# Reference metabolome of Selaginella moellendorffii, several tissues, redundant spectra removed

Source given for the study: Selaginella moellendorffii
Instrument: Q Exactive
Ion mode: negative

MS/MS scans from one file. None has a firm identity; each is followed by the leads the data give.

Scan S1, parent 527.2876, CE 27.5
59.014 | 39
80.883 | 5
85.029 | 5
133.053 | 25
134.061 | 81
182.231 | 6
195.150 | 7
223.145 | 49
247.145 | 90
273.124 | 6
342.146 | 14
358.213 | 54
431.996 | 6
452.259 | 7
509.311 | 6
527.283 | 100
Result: Formula candidates: C28H39N4O6- (85% of fragment height). Small ions: 85.029 C4H5O2-, 59.014 C2H3O2-.

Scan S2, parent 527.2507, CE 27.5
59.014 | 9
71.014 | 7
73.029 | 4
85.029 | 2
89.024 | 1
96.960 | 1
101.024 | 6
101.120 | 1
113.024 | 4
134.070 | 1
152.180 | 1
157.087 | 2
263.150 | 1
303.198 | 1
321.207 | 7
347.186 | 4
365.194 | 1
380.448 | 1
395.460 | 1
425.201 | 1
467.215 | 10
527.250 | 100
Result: C26H39O11-; most likely C26H40O11 as [M-H]-. No structure assigned.
Peak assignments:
59.014: C2H3O2-
71.014: C3H3O2-
73.029: C3H5O2-
85.029: C4H5O2-
89.024: C3H5O3-
101.024: C4H5O3-
113.024: C5H5O3-
157.087: C8H13O3-
263.150: C12H23O6-
303.198: C19H27O3-
321.207: C19H29O4-
347.186: C20H27O5-
527.250: C26H39O11- precursor

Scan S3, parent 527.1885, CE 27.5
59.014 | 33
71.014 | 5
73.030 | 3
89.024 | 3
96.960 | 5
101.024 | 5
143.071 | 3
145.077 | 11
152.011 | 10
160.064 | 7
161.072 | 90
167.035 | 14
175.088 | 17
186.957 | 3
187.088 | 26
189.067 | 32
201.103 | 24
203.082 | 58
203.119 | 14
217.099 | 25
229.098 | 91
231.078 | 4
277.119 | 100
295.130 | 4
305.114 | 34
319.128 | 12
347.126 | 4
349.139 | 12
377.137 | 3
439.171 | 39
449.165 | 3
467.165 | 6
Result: Losses from the precursor: C12H20O10 to 203.082. Small ions: 145.077 C9H9N2-, 101.024 C4H5O3-, 59.014 C2H3O2-.

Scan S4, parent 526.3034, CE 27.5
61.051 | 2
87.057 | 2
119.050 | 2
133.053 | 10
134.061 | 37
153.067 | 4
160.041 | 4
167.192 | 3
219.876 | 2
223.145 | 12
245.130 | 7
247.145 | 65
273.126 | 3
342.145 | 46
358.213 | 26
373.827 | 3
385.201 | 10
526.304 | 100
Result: C28H40N5O5-; most likely C28H41N5O5 as [M-H]-. No structure assigned.
Peak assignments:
133.053: C6H5N4-
134.061: C8H8NO-
153.067: C7H9N2O2-
160.041: C9H6NO2-
223.145: C12H19N2O2-
245.130: C14H17N2O2-
247.145: C14H19N2O2-
273.126: C15H17N2O3-
342.145: C18H20N3O4-
358.213: C20H28N3O3-
385.201: C21H27N3O4-•
526.304: C28H40N5O5- precursor

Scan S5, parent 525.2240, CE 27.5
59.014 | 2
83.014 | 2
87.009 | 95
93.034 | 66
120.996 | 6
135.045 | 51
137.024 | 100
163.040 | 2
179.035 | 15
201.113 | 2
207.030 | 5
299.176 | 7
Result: Ion formula probably C28H33N2O8-.
Peak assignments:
87.009: C3H3O3-
93.034: C6H5O-
135.045: C8H7O2-
137.024: C7H5O3-
179.035: C9H7O4-
207.030: C10H7O5-
299.176: C18H23N2O2-

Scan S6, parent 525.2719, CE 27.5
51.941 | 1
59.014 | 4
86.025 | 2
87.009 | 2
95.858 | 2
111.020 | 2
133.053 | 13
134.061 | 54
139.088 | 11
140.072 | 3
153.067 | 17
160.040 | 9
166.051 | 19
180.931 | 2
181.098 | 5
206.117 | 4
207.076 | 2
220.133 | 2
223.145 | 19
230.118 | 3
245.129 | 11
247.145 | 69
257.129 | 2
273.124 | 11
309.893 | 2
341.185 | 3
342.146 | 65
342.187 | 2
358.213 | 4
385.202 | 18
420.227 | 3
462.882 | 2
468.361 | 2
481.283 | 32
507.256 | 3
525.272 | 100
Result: Ion formula probably C28H37N4O6-.
Peak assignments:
59.014: C2H3O2-
133.053: C6H5N4-
134.061: C8H8NO-
139.088: C7H11N2O-
153.067: C7H9N2O2-
160.040: C9H6NO2-
166.051: C8H8NO3-
181.098: C9H13N2O2-
223.145: C12H19N2O2-
247.145: C14H19N2O2-
273.124: C15H17N2O3-
342.146: C18H20N3O4-
481.283: C27H37N4O4- loss of CO2
525.272: C28H37N4O6- precursor

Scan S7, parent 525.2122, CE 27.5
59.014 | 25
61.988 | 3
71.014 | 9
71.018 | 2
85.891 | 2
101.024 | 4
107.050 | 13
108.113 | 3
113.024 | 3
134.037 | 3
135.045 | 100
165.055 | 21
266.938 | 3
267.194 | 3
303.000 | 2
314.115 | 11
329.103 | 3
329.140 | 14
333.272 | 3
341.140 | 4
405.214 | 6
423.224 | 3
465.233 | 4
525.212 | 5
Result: Small ions: 107.050 C7H7O-, 71.014 C3H3O2-, 59.014 C2H3O2-.

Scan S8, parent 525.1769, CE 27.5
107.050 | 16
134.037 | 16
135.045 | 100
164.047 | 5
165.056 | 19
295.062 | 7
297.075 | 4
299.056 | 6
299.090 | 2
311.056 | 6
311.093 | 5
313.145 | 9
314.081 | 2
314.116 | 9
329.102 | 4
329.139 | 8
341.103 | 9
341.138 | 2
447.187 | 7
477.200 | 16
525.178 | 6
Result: Ion formula probably C28H29O10-.
Peak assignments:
107.050: C7H7O-
134.037: C8H6O2-•
135.045: C8H7O2-
165.056: C9H9O3-
295.062: C17H11O5-
299.056: C16H11O6-
311.056: C17H11O6-
311.093: C18H15O5-
313.145: C19H21O4-
329.139: C19H21O5-
341.103: C19H17O6-
525.178: C28H29O10- precursor

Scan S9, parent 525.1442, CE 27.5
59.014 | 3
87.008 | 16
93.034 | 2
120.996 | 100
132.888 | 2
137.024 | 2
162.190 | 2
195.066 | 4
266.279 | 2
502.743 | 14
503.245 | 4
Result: Formula candidates: C24H29O11S- (64% of fragment height). Small ions: 87.008 C3H3O3-.

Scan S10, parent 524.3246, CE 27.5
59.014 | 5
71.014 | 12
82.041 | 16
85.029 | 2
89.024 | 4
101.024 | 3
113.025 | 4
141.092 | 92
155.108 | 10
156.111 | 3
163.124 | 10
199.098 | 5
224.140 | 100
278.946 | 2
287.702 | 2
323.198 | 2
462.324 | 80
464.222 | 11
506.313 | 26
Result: Formula candidates: C29H42N5O4- (79% of fragment height). Small ions: 163.124 C10H15N2-, 155.108 C9H15O2-, 141.092 C8H13O2-, 82.041 C3H4N3-, 71.014 C3H3O2-.

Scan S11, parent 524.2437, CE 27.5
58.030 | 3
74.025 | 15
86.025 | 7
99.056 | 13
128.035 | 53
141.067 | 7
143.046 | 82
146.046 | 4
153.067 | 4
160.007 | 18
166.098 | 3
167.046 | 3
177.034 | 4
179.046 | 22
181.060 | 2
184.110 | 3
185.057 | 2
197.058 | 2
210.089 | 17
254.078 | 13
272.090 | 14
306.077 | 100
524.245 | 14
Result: Tentatively CC(C)(C)c1cc(CSCC(NC(=O)CCC(N)C(=O)O)C(=O)NCC(=O)O)cc(C(C)(C)C)c1O or a related isomer (C25H39N3O7S, [M-H]-). Class: Carboxylic acids and derivatives.
Possible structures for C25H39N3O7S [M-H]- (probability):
CC(C)(C)c1cc(CSCC(NC(=O)CCC(N)C(=O)O)C(=O)NCC(=O)O)cc(C(C)(C)C)c1O: 0.40
something else: 0.60
Peak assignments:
74.025: C2H4NO2-
86.025: C3H4NO2-
99.056: C4H7N2O-
128.035: C5H6NO3-
141.067: C6H9N2O2-
143.046: C5H7N2O3-
146.046: C5H8NO4-
153.067: C7H9N2O2-
160.007: C5H6NO3S-
179.046: C8H7N2O3-
210.089: C9H12N3O3-
272.090: C10H14N3O6-
306.077: C10H16N3O6S-
524.245: C25H38N3O7S- precursor

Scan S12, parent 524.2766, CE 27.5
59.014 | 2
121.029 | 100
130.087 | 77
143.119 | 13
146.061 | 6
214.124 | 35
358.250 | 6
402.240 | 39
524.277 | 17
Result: Ion formula probably C29H38N3O6-.
Peak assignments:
121.029: C7H5O2-
130.087: C6H12NO2-
143.119: C7H15N2O-
146.061: C9H8NO-
214.124: C14H16NO-
358.250: C21H32N3O2-
402.240: C22H32N3O4-
524.277: C29H38N3O6- precursor

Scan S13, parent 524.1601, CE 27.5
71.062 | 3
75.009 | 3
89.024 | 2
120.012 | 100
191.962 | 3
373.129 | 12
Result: Formula candidates: C24H30NO10S- (92% of fragment height). If right, neutral C24H31NO10S, [M-H]-. Under C24H30NO10S-: peaks explained: 373.129 C20H21O7-, 120.012 C3H6NO2S-.

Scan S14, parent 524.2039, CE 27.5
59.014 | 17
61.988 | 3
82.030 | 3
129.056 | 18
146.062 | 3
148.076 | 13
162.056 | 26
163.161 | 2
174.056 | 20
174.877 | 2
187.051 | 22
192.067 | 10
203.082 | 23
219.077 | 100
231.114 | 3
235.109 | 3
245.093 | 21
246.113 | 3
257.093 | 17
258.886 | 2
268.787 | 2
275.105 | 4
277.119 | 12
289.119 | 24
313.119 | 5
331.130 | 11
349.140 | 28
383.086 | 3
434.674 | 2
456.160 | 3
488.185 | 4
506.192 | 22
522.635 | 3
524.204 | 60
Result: Ion formula probably C27H30N3O8-.
Peak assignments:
59.014: C2H3O2-
129.056: C6H9O3-
148.076: C9H10NO-
162.056: C9H8NO2-
174.056: C10H8NO2-
187.051: C10H7N2O2-
192.067: C10H10NO3-
203.082: C11H11N2O2-
219.077: C11H11N2O3-
245.093: C13H13N2O3-
257.093: C14H13N2O3-
277.119: C14H17N2O4-
289.119: C15H17N2O4-
313.119: C17H17N2O4-
331.130: C17H19N2O5-
349.140: C17H21N2O6-
524.204: C27H30N3O8- precursor

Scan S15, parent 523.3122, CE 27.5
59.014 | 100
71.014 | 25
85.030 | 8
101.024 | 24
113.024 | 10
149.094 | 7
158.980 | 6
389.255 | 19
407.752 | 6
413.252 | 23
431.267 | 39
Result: Ion formula probably C25H47O11-. Class: Fatty Acyls.
Peak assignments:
59.014: C2H3O2-
71.014: C3H3O2-
85.030: C4H5O2-
101.024: C4H5O3-
113.024: C5H5O3-
389.255: C20H37O7-
431.267: C22H39O8- loss of C3H8O3

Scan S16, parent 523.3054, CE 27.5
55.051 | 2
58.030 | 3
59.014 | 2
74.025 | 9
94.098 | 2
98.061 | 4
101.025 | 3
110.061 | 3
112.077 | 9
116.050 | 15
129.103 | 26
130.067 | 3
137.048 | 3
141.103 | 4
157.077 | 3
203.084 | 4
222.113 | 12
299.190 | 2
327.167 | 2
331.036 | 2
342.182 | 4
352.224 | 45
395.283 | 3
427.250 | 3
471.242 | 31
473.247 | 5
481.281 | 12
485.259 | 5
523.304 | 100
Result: Small ions: 157.077 C10H9N2-, 141.103 C7H13N2O-, 130.067 C9H8N-, 129.103 C6H13N2O-, 116.050 C8H6N-, 112.077 C6H10NO-, 110.061 C6H8NO-, 101.025 C4H5O3-, 98.061 C5H8NO-, 74.025 C2H4NO2-, 59.014 C2H3O2-, 58.030 C2H4NO-.
